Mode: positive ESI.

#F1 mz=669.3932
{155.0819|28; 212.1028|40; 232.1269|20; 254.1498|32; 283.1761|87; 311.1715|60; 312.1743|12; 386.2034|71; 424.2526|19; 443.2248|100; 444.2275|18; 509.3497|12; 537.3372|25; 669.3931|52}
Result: Unassigned. RT 206 s.

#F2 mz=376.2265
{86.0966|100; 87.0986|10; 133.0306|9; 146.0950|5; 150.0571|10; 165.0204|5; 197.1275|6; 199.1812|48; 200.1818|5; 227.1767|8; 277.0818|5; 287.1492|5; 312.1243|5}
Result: Tentatively Leu-Ile-Met, CCC(C)C(NC(=O)C(N)CC(C)C)C(=O)NC(CCSC)C(=O)O or a related isomer (C17H33N3O4S, [M+H]+). RT 219 s.
Peaks: m/z 86.0966 C5H12N+; m/z 133.0306 C5H9O2S+; m/z 146.0950 C10H12N+; m/z 150.0571 C5H12NO2S+; m/z 197.1275 C10H17N2O2+

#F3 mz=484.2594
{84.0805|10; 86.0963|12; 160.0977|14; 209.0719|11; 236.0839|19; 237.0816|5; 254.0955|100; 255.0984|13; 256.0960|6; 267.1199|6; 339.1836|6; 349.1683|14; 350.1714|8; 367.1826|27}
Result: Low-mass fragments fit 86.0963 C5H12N+, 84.0805 C5H10N+. RT 239 s.

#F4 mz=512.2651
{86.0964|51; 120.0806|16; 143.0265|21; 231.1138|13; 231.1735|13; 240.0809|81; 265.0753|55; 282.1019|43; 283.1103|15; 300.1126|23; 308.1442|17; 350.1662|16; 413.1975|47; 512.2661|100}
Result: Low-mass fragments fit 120.0806 C8H10N+, 86.0964 C5H12N+. RT 242 s.

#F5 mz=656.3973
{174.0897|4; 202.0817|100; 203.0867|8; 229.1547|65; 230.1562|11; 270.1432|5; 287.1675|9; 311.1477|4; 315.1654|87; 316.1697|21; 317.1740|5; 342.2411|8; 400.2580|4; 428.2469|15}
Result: Ion C30H54N7O9+, likely [M+H]+ of C30H53N7O9; structure open. RT 263 s.
Peaks: m/z 229.1547 C11H21N2O3+; m/z 270.1432 C12H20N3O4+; m/z 287.1675 C7H23N6O6+; m/z 342.2411 C22H32NO2+
Ranked candidates for C30H53N7O9 [M+H]+: 11% CCC(C)C(NC(=O)C1CCCN1C(=O)C(NC(=O)C(NC(=O)C(CC(N)=O)NC(=O)C(N)CO)C(C)CC)C(C)CC)C(=O)O (in silico); 89% none of these

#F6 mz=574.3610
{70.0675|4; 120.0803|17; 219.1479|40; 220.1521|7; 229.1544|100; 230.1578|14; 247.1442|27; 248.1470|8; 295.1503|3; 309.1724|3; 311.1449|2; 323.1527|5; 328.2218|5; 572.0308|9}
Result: Ion formula probably C30H48N5O6+. RT 272 s.
Peaks: m/z 120.0803 C8H10N+; m/z 219.1479 C13H19N2O+; m/z 229.1544 C11H21N2O3+; m/z 247.1442 C14H19N2O2+; m/z 328.2218 C16H30N3O4+

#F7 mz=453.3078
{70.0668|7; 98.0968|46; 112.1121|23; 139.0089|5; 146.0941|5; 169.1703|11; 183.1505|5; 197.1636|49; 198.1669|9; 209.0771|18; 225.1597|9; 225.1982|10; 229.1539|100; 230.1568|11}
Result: Ion formula probably C23H41N4O5+. RT 275 s.
Peaks: m/z 98.0968 C6H12N+; m/z 112.1121 C7H14N+; m/z 169.1703 C10H21N2+; m/z 197.1636 C11H21N2O+; m/z 225.1597 C12H21N2O2+; m/z 229.1539 C11H21N2O3+

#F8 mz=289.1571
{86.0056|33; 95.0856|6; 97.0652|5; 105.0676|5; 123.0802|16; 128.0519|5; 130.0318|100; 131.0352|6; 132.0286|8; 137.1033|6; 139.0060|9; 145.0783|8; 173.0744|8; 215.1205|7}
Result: Low-mass fragments fit 97.0652 C6H9O+, 95.0856 C7H11+. RT 333 s.

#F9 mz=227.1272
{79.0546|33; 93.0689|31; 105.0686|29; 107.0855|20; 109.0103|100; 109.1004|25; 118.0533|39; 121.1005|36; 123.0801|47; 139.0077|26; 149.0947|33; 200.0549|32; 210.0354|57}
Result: Low-mass fragments fit 121.1005 C9H13+, 109.1004 C8H13+, 107.0855 C8H11+, 93.0689 C7H9+, 79.0546 C6H7+. RT 336 s.

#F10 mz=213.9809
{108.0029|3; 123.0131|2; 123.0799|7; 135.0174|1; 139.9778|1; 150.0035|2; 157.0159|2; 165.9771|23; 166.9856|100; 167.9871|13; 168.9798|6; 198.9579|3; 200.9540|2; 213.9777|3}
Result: [M+H]+ of C8H7NS3; best candidate, uncertain: 2-(methyldisulfanyl)-1,3-benzothiazole, CSSc1nc2ccccc2s1. RT 384 s.
Peaks: m/z 165.9771 C7H4NS2+; m/z 166.9856 C7H5NS2+•
Ranked candidates for C8H7NS3 [M+H]+: 53% 2-(methyldisulfanyl)-1,3-benzothiazole, CSSc1nc2ccccc2s1; 47% none of these

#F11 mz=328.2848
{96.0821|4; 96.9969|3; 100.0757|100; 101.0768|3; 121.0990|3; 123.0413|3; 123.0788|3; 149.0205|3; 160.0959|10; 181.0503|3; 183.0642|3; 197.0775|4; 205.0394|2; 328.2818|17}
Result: Low-mass fragments fit 100.0757 C5H10NO+. Tentative formulas, best first: C19H38NO3+ 0.36. RT 402 s.

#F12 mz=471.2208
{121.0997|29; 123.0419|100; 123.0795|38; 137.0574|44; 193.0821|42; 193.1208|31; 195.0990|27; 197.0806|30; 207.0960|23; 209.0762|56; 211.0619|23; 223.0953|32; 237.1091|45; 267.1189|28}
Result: No confident match or formula. RT 448 s.

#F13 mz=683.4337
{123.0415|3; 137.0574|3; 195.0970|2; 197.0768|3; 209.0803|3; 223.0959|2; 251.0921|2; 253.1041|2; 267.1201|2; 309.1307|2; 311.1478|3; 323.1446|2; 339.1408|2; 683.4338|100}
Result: Ion formula probably C35H64NaO11+. Another ion of the same compound would help confirm this. RT 453 s.
Peaks: m/z 137.0574 C6H10NaO2+; m/z 197.0768 C8H14NaO4+; m/z 223.0959 C12H15O4+; m/z 253.1041 C11H18NaO5+; m/z 311.1478 C16H23O6+; m/z 323.1446 C15H24NaO6+; m/z 683.4338 precursor

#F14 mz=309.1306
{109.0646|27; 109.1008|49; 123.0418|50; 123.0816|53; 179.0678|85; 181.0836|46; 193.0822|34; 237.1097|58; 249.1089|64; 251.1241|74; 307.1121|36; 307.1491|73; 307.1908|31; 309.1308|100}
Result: Ion formula probably C14H22NaO6+. RT 595 s.
Peaks: m/z 109.0646 C7H9O+; m/z 109.1008 C8H13+; m/z 179.0678 C8H12NaO3+; m/z 181.0836 C8H14NaO3+; m/z 193.0822 C9H14NaO3+; m/z 249.1089 C12H18NaO4+; m/z 251.1241 C12H20NaO4+; m/z 309.1308 precursor

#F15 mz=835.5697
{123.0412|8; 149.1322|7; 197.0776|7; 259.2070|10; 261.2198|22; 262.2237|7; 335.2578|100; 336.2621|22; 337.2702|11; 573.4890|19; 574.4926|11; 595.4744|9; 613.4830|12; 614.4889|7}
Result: Low-mass fragments fit 149.1322 C11H17+. RT 604 s.

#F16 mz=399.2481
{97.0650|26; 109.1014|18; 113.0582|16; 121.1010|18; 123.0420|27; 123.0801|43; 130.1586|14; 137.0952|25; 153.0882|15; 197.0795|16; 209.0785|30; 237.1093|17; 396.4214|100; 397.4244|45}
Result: Low-mass fragments fit 130.1586 C8H20N+, 121.1010 C9H13+, 109.1014 C8H13+, 97.0650 C6H9O+. RT 661 s.

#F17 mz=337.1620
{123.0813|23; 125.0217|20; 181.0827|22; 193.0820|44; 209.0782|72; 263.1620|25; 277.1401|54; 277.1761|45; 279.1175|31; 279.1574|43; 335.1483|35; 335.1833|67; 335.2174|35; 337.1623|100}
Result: Ion formula probably C16H26NaO6+. This spectrum alone may not be enough to confirm it. RT 779 s.
Peaks: m/z 181.0827 C8H14NaO3+; m/z 193.0820 C9H14NaO3+; m/z 277.1401 C14H22NaO4+; m/z 337.1623 precursor

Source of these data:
Source given for the study: food metagenome
Acquired on: maXis
This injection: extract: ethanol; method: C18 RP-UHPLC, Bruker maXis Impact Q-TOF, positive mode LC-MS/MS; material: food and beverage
Study: Global Foodomics dataset 3500
Tags: food
